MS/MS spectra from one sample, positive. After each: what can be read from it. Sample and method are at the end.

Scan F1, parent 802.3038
88.0728 <1>  106.0353 <1>  107.0816 <1>  109.1030 <1>  124.0402 <3> [C6H6NO2+ (*OC(=O)c1cccnc1)]  295.1785 <1>  555.2429 <1>  720.3105 <2>  721.3015 <1>  742.2764 <2> [C39H45NNaO12+]  743.3088 <2> [C40H48NaO12+]  744.3117 <1>  800.3481 <2>  802.3051 <100> [precursor]
Annotation?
[M+Na]+ of C41H49NO14, probably Jatrophane 5, C=C1C(OC(C)=O)C(O)C(OC(=O)c2cccnc2)C(C)(C)C=CC(C)C(OC(C)=O)C2(O)CC(C)(OC(C)=O)C(OC(=O)c3ccccc3)C2C1OC(C)=O. Estimated probability 0.72. Elutes at 5.1 min.
Ranked candidates for C41H49NO14 [M+Na]+: Jatrophane 5, C=C1C(OC(C)=O)C(O)C(OC(=O)c2cccnc2)C(C)(C)C=CC(C)C(OC(C)=O)C2(O)CC(C)(OC(C)=O)C(OC(=O)c3ccccc3)C2C1OC(C)=O 72% | not listed 28%

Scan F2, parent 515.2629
83.0501 <72> [C5H7O+]  161.0992 <29>  173.0968 <24> [C12H13O+]  201.1293 <21> [C14H17O+]  249.1679 <17> [C12H25O5+]  267.1754 <52> [C19H23O+]  277.1625 <24> [C13H25O6+]  285.1858 <20> [C19H25O2+]  295.1711 <76>  296.1761 <25>  313.1821 <66>  314.1822 <18>  355.1913 <27> [C22H27O4+]  515.2653 <100> [precursor]
Best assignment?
Ion formula probably C29H39O8+. Class: Prenol lipids. Estimated probability 0.80. Elutes at 5.1 min.

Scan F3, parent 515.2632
83.0485 <79> [C5H7O+]  149.0986 <16>  161.0992 <36>  249.1669 <22> [C12H25O5+]  267.1762 <50> [C19H23O+]  277.1628 <15> [C13H25O6+]  285.1857 <23> [C19H25O2+]  295.1707 <71> [C20H23O2+]  313.1808 <62> [C20H25O3+]  314.1864 <16>  355.1902 <23> [C22H27O4+]  373.2071 <28>  415.2121 <19> [C24H31O6+]  515.2681 <100> [precursor]
Best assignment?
Ion formula probably C29H39O8+. Estimated probability 0.80. Elutes at 5.1 min.

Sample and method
MS platform: Maxis II q-TOF
Preparation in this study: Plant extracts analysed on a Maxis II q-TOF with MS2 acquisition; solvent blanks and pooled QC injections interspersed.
Run type: pooled QC
Project: Various plant parts
